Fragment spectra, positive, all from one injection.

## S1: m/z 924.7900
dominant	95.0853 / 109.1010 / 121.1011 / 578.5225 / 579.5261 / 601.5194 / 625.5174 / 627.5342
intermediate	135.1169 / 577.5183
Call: Best ion formula, uncertain: C59H104NO6+. Observed at 1639 s.

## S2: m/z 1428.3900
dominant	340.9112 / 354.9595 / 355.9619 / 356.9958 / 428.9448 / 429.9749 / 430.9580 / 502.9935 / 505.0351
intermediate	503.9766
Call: Reads as siloxane background ion. A better scan would help confirm this. Estimated probability 0.93. Observed at 1596 s.

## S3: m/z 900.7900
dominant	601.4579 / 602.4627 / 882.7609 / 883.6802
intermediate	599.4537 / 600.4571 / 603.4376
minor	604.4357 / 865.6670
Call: Best ion formula, uncertain: C57H104NO6+. The selected precursor is its M+2 isotope peak. Observed at 1632 s.

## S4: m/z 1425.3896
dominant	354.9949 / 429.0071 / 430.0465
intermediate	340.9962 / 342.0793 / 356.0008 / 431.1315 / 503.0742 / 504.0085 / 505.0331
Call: Reads as siloxane background ion. A better scan would help confirm this. Estimated probability 0.93. Observed at 1605 s.

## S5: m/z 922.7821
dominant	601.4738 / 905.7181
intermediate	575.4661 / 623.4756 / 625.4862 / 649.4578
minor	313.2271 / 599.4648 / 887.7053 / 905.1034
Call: Best ion formula, uncertain: C59H104NO6+. Much of the strong signal is not assigned to this ion. Observed at 1624 s.

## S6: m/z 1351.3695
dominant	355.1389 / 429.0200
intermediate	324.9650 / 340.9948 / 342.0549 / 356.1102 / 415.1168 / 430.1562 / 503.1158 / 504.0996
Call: Reads as siloxane background ion. A better scan would help confirm this. Estimated probability 0.93. Observed at 1587 s.

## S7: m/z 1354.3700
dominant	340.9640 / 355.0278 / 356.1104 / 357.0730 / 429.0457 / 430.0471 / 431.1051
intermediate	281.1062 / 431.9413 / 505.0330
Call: Reads as siloxane background ion. A better scan would help confirm this. Estimated probability 0.93. Observed at 1587 s.

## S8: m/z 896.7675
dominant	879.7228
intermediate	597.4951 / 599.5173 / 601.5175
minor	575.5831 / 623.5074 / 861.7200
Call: Ion formula C57H102NO6+; adduct and structure open. Observed at 1615 s.

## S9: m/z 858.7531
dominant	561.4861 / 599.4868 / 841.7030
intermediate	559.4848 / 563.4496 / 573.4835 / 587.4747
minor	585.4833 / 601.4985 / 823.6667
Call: Ion formula C54H100NO6+; adduct and structure open. A better scan would help confirm this. Observed at 1618 s.

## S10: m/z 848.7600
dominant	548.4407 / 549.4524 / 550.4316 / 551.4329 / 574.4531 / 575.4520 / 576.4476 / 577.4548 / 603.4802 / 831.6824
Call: Ion formula C53H100NO6+; adduct and structure open. The selected precursor is its M+2 isotope peak. Observed at 1627 s.

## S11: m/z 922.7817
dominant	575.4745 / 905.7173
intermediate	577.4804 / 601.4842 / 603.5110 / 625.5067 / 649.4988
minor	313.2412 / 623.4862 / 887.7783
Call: Best ion formula, uncertain: C59H104NO6+. Observed at 1634 s.

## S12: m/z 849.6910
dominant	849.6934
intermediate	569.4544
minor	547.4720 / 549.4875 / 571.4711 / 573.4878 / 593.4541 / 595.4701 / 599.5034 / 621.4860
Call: Best ion formula, uncertain: C53H94NaO6+. Observed at 1604 s.
Fragment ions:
  m/z 849.6934 C53H94NaO6+ precursor
  m/z 621.4860 C39H66NaO4+
  m/z 599.5034 C39H67O4+
  m/z 593.4541 C37H62NaO4+
  m/z 573.4878 C37H65O4+
  m/z 549.4875 C35H65O4+
  m/z 547.4720 C35H63O4+

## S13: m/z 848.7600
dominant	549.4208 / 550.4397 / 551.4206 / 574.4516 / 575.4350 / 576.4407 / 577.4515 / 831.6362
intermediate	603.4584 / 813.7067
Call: Best ion formula, uncertain: C53H100NO6+. The selected precursor is its M+2 isotope peak. Observed at 1636 s.

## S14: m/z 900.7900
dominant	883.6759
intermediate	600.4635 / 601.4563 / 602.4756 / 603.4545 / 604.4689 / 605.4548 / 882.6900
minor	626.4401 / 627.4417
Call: Best ion formula, uncertain: C57H104NO6+. The selected precursor is its M+2 isotope peak. Observed at 1642 s.

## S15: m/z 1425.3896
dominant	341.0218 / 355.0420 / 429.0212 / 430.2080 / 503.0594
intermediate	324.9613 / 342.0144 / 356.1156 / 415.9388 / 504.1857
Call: Reads as siloxane background ion. A better scan would help confirm this. Estimated probability 0.93. Observed at 1606 s.

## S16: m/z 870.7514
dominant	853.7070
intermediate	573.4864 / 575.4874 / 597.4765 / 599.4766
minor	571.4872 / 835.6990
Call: Best ion formula, uncertain: C55H100NO6+. Observed at 1609 s.

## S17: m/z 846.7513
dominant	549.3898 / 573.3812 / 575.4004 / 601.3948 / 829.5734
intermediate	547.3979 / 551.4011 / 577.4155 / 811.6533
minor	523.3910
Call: Best ion formula, uncertain: C53H100NO6+. Much of the strong signal is not assigned to this ion. Observed at 1636 s.

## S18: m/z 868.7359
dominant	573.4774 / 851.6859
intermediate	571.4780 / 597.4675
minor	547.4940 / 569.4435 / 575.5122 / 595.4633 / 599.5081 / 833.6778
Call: Ion formula C55H98NO6+; adduct and structure open. A better scan would help confirm this. Much of the strong signal is not assigned to this ion. Observed at 1583 s.

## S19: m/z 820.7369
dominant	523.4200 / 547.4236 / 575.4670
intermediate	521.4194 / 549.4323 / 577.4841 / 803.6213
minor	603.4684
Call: Best ion formula, uncertain: C51H98NO6+. Much of the strong signal is not assigned to this ion. Observed at 1632 s.

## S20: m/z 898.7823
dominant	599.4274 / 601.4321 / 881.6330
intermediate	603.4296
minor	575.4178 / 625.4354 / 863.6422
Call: Best ion formula, uncertain: C57H104NO6+. Much of the strong signal is not assigned to this ion. Observed at 1638 s.

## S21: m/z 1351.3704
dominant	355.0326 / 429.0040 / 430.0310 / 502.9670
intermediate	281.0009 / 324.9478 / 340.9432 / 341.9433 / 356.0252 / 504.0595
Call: Reads as siloxane background ion. A better scan would help confirm this. Estimated probability 0.93. Observed at 1579 s.

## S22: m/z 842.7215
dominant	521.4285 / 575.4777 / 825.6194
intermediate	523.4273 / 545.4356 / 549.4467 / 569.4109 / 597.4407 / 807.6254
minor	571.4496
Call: Best ion formula, uncertain: C53H96NO6+. Much of the strong signal is not assigned to this ion. Observed at 1593 s.

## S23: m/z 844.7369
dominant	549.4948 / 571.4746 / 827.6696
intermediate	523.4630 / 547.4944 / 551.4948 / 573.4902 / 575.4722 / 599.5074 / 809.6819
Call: Ion formula C53H98NO6+; adduct and structure open. Observed at 1617 s.

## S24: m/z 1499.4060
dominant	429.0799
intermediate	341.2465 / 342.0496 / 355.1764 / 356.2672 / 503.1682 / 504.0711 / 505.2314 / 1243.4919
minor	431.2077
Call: Reads as siloxane background ion. A better scan would help confirm this. Estimated probability 0.93. Observed at 1611 s.

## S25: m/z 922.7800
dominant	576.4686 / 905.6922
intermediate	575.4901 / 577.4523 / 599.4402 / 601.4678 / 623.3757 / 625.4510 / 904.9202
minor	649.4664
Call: Ion formula C59H104NO6+; adduct and structure open. A better scan would help confirm this. Much of the strong signal is not assigned to this ion. Observed at 1615 s.

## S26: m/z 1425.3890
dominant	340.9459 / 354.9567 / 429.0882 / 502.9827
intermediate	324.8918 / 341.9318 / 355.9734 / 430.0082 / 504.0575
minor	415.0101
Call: Reads as siloxane background ion. A better scan would help confirm this. Estimated probability 0.93. Observed at 1595 s.

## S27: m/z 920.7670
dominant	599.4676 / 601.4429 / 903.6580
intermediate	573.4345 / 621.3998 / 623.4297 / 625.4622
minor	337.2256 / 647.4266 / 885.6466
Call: Best ion formula, uncertain: C59H102NO6+. Likely class: Glycerolipids. Estimated probability 0.78. Observed at 1600 s.
Fragment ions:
  m/z 623.4297 C39H59O6+
  m/z 601.4429 C37H61O6+
  m/z 599.4676 C38H63O5+

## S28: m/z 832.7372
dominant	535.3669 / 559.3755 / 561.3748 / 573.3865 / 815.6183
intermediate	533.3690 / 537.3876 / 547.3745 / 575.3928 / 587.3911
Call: Best ion formula, uncertain: C52H98NO6+. Much of the strong signal is not assigned to this ion. Observed at 1618 s.

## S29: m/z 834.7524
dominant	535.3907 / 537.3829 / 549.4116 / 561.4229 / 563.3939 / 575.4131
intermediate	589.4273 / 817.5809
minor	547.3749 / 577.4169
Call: Best ion formula, uncertain: C52H100NO6+. Much of the strong signal is not assigned to this ion. Observed at 1640 s.

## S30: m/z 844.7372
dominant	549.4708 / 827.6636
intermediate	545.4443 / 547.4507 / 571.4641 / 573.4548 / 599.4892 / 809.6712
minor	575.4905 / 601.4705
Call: Best ion formula, uncertain: C53H98NO6+. Observed at 1607 s.

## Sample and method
Species: Homo sapiens
Instrument: LTQ Velos ETD
Study design: Plasma lipidomics (LC-MS/MS) and metabolomics of patients with undiagnosed diseases and their family members, compared with a reference population of healthy individuals. Runs include blanks and NIST plasma and pooled QC samples across batches.
Clinical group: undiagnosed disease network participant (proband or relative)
Material: blood plasma
Method: LC-MS/MS lipidomics, positive mode
Study: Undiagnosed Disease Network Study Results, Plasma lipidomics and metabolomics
